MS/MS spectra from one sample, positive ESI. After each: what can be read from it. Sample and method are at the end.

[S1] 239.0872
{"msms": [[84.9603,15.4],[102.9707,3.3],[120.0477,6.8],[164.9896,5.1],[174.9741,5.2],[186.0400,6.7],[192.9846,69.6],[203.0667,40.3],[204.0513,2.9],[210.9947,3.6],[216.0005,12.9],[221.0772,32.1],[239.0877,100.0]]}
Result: Precursor loses H2O to 221.0772, 2 H2O to 203.0667. Retention time: 32 s.

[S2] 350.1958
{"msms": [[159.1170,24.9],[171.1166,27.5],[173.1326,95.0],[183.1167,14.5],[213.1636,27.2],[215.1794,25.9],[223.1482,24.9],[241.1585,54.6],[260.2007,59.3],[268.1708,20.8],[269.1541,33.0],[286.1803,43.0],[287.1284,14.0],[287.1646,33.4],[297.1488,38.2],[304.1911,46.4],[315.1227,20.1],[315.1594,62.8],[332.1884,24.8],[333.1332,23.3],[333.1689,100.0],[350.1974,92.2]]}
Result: The ion is C19H28NO5+. (p = 0.99). Retention time: 421 s.
Peak assignments: 350.1974 C19H28NO5+ (precursor) | 315.1594 C19H23O4+ loss of H2O + NH3 | 304.1911 C18H26NO3+ loss of CH2O2 | 297.1488 C19H21O3+ loss of 2 H2O + NH3 | 287.1646 C18H23O3+ loss of CH5NO2 | 287.1284 C17H19O4+ loss of C2H9NO | 286.1803 C18H24NO2+ loss of CH2O2 + H2O | 269.1541 C18H21O2+ loss of CH7NO3 | 268.1708 C18H22NO+ loss of CH6O4 | 260.2007 C17H26NO+ loss of C2H2O4 | 241.1585 C17H21O+ | 223.1482 C17H19+ | 215.1794 C16H23+ | 213.1636 C16H21+ | 183.1167 C14H15+ | 173.1326 C13H17+ | 171.1166 C13H15+ | 159.1170 C12H15+

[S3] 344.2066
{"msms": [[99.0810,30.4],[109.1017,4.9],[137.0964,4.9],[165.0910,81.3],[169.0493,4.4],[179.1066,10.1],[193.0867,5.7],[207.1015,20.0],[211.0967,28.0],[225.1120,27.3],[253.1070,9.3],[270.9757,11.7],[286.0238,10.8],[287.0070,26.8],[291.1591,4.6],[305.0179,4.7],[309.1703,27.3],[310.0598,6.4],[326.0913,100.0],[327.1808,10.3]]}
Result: Likely formula C17H26O6 ([M+NH4]+, ion C17H30NO6+). (p = 0.79). Retention time: 466 s.
Peak assignments: 327.1808 C17H27O6+ loss of NH3 | 309.1703 C17H25O5+ loss of H2O + NH3 | 291.1591 C17H23O4+ loss of 2 H2O + NH3 | 225.1120 C12H17O4+ | 211.0967 C11H15O4+ | 179.1066 C11H15O2+ | 169.0493 C8H9O4+ | 165.0910 C10H13O2+ | 137.0964 C9H13O+ | 109.1017 C8H13+ | 99.0810 C6H11O+

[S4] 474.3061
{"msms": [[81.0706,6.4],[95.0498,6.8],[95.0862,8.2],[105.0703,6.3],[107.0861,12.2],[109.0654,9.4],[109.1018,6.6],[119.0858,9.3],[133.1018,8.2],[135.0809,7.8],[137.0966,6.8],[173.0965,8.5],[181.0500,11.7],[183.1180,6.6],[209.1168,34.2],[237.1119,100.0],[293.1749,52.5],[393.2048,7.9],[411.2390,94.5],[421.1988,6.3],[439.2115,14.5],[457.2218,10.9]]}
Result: Fragments with one fitting formula: 137.0966 C9H13O+, 135.0809 C9H11O+, 133.1018 C10H13+, 119.0858 C9H11+, 109.1018 C8H13+, 109.0654 C7H9O+, 107.0861 C8H11+, 105.0703 C8H9+, 95.0862 C7H11+, 95.0498 C6H7O+, 81.0706 C6H9+. Retention time: 494 s.

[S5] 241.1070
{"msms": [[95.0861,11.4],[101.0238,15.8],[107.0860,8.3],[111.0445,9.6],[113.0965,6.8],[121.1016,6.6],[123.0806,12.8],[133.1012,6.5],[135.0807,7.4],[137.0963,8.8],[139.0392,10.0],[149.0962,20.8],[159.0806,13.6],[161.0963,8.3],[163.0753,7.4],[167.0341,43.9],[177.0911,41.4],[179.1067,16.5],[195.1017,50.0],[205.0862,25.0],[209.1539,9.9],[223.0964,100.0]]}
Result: Likely formula C12H16O5 ([M+H]+, ion C12H17O5+). (p = 0.89). Retention time: 519 s.
Peak assignments: 223.0964 C12H15O4+ loss of H2O | 205.0862 C12H13O3+ loss of 2 H2O | 195.1017 C11H15O3+ loss of CH2O2 | 179.1067 C11H15O2+ loss of CH2O3 | 177.0911 C11H13O2+ loss of CH2O2 + H2O | 167.0341 C8H7O4+ loss of C4H10O | 163.0753 C10H11O2+ loss of C2H6O3 | 161.0963 C11H13O+ loss of CH4O4 | 159.0806 C11H11O+ loss of CH6O4 | 149.0962 C10H13O+ loss of C2H4O4 | 139.0392 C7H7O3+ | 137.0963 C9H13O+ | 135.0807 C9H11O+ | 133.1012 C10H13+ | 123.0806 C8H11O+ | 121.1016 C9H13+ | 113.0965 C7H13O+ | 111.0445 C6H7O2+ | 107.0860 C8H11+ | 101.0238 C4H5O3+ | 95.0861 C7H11+

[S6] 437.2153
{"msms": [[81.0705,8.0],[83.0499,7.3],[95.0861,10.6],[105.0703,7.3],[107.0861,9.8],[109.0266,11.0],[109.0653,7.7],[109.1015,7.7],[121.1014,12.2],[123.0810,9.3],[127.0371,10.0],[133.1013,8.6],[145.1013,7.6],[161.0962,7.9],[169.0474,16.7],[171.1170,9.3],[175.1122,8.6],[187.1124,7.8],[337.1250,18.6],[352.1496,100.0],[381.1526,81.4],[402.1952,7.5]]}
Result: Fragments with one fitting formula: 171.1170 C13H15+, 161.0962 C11H13O+, 145.1013 C11H13+, 133.1013 C10H13+, 123.0810 C8H11O+, 121.1014 C9H13+, 109.1015 C8H13+, 109.0653 C7H9O+, 107.0861 C8H11+, 105.0703 C8H9+, 95.0861 C7H11+, 81.0705 C6H9+. Ranked ion formulas (unconfirmed): C21H34NaO8+, score 0.12. Retention time: 524 s.

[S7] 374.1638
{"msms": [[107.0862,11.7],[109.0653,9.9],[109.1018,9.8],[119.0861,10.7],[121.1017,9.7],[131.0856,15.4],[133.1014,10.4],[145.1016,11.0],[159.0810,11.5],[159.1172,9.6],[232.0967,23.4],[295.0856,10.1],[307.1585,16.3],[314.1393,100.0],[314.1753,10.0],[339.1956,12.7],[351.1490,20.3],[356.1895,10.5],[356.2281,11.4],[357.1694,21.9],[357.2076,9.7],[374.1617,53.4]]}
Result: Fragments with one fitting formula: 159.1172 C12H15+, 145.1016 C11H13+, 133.1014 C10H13+, 131.0856 C10H11+, 121.1017 C9H13+, 119.0861 C9H11+, 109.1018 C8H13+, 109.0653 C7H9O+, 107.0862 C8H11+. Retention time: 543 s.

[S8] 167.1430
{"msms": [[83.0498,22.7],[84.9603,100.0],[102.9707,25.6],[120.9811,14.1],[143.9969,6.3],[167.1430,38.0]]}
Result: The ion is C11H19O+. Much of the strong signal is not assigned to this ion. Retention time: 548 s.

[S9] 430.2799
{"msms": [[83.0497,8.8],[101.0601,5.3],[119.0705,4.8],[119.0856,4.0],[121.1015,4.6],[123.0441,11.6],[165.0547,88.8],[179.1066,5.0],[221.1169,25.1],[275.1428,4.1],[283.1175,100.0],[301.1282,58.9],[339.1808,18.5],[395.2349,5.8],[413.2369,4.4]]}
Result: Fragments with one fitting formula: 123.0441 C7H7O2+, 101.0601 C5H9O2+, 83.0497 C5H7O+. Retention time: 563 s.

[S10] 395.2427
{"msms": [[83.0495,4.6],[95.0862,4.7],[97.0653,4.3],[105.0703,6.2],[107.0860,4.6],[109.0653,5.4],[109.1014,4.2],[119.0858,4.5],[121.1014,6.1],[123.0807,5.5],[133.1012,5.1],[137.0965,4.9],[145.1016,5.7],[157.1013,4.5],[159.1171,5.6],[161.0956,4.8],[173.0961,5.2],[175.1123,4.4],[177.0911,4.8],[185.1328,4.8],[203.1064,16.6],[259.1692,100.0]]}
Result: Likely formula C22H34O6 ([M+H]+, ion C22H35O6+). (p = 0.88). Retention time: 567 s.
Peak assignments: 259.1692 C17H23O2+ | 203.1064 C13H15O2+ | 185.1328 C14H17+ | 177.0911 C11H13O2+ | 175.1123 C12H15O+ | 173.0961 C12H13O+ | 161.0956 C11H13O+ | 159.1171 C12H15+ | 157.1013 C12H13+ | 145.1016 C11H13+ | 137.0965 C9H13O+ | 133.1012 C10H13+ | 123.0807 C8H11O+ | 121.1014 C9H13+ | 119.0858 C9H11+ | 109.1014 C8H13+ | 109.0653 C7H9O+ | 107.0860 C8H11+ | 105.0703 C8H9+ | 97.0653 C6H9O+ | 95.0862 C7H11+ | 83.0495 C5H7O+

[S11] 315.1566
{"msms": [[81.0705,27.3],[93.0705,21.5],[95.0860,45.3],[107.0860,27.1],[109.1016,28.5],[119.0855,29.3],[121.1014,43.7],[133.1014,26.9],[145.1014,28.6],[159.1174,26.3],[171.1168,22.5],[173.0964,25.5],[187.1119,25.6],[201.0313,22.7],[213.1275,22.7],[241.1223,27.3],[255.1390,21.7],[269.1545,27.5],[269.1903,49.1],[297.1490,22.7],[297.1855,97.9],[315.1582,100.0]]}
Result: Likely formula C17H24O4 ([M+Na]+, ion C17H24NaO4+). (p = 0.78). Retention time: 576 s.
Peak assignments: 315.1582 C17H24NaO4+ (precursor) | 255.1390 C17H19O2+ loss of H5NaO2 | 241.1223 C16H17O2+ loss of CH7NaO2 | 213.1275 C15H17O+ | 187.1119 C13H15O+ | 173.0964 C12H13O+ | 171.1168 C13H15+ | 159.1174 C12H15+ | 145.1014 C11H13+ | 133.1014 C10H13+ | 121.1014 C9H13+ | 119.0855 C9H11+ | 109.1016 C8H13+ | 107.0860 C8H11+ | 95.0860 C7H11+ | 93.0705 C7H9+ | 81.0705 C6H9+

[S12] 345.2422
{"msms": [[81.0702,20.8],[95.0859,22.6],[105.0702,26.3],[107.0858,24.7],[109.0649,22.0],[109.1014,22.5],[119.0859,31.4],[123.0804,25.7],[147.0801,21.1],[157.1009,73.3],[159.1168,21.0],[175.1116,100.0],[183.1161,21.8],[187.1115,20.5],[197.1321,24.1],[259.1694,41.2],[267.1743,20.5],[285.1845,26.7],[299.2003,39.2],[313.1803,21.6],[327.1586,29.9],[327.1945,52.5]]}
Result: Best ion formula, uncertain: C22H33O3+. (p = 0.88). Retention time: 585 s.
Peak assignments: 267.1743 C19H23O+ loss of C3H10O2 | 259.1694 C17H23O2+ loss of C5H10O | 197.1321 C15H17+ | 187.1115 C13H15O+ | 175.1116 C12H15O+ | 159.1168 C12H15+ | 157.1009 C12H13+ | 147.0801 C10H11O+ | 123.0804 C8H11O+ | 119.0859 C9H11+ | 109.1014 C8H13+ | 109.0649 C7H9O+ | 107.0858 C8H11+ | 105.0702 C8H9+ | 95.0859 C7H11+ | 81.0702 C6H9+

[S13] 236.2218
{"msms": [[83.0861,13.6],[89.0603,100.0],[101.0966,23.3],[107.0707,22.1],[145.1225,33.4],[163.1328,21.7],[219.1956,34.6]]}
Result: Likely 1-[2-(2-butoxyethoxy)ethoxy]butane, CCCCOCCOCCOCCCC (C12H26O3, [M+NH4]+). Class: Organooxygen compounds. (p = 0.80). Retention time: 595 s.
Candidates for C12H26O3 [M+NH4]+, with the chance of each: 80% 1-[2-(2-butoxyethoxy)ethoxy]butane, CCCCOCCOCCOCCCC | 20% other
Peak assignments: 219.1956 C12H27O3+ loss of NH3 | 163.1328 C8H19O3+ loss of C4H11N | 107.0707 C4H11O3+ | 101.0966 C6H13O+ | 83.0861 C6H11+

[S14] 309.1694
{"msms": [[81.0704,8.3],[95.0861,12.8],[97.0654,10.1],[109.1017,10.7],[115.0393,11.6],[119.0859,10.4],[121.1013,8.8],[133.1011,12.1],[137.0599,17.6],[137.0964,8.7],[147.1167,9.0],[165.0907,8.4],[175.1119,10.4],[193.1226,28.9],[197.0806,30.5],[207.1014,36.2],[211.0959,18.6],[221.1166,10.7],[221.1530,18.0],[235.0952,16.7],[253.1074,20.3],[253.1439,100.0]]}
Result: Best ion formula, uncertain: C17H25O5+. (p = 0.82). Retention time: 601 s.
Peak assignments: 253.1439 C14H21O4+ loss of C3H4O | 253.1074 C13H17O5+ loss of C4H8 | 207.1014 C12H15O3+ | 197.0806 C10H13O4+ | 193.1226 C12H17O2+ | 175.1119 C12H15O+ | 165.0907 C10H13O2+ | 147.1167 C11H15+ | 137.0964 C9H13O+ | 137.0599 C8H9O2+ | 133.1011 C10H13+ | 121.1013 C9H13+ | 119.0859 C9H11+ | 115.0393 C5H7O3+ | 109.1017 C8H13+ | 97.0654 C6H9O+ | 95.0861 C7H11+ | 81.0704 C6H9+

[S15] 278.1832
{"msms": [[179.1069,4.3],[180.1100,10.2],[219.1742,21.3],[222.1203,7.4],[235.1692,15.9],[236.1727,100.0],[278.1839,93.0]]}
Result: The ion is C17H25O3+. What was isolated is the M+1 isotope of that ion. Retention time: 635 s.

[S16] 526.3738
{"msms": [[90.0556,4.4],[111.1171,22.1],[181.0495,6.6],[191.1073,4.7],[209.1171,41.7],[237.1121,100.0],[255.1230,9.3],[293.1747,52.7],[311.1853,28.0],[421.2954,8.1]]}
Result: Likely formula C29H48O7 ([M+NH4]+, ion C29H52NO7+). (p = 0.86). Retention time: 671 s.
Peak assignments: 421.2954 C25H41O5+ | 311.1853 C17H27O5+ | 293.1747 C17H25O4+ | 255.1230 C13H19O5+ | 237.1121 C13H17O4+ | 209.1171 C12H17O3+ | 191.1073 C12H15O2+ | 181.0495 C9H9O4+ | 111.1171 C8H15+

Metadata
Source given for the study: environmental samples
Acquired on: Q Exactive
Preparation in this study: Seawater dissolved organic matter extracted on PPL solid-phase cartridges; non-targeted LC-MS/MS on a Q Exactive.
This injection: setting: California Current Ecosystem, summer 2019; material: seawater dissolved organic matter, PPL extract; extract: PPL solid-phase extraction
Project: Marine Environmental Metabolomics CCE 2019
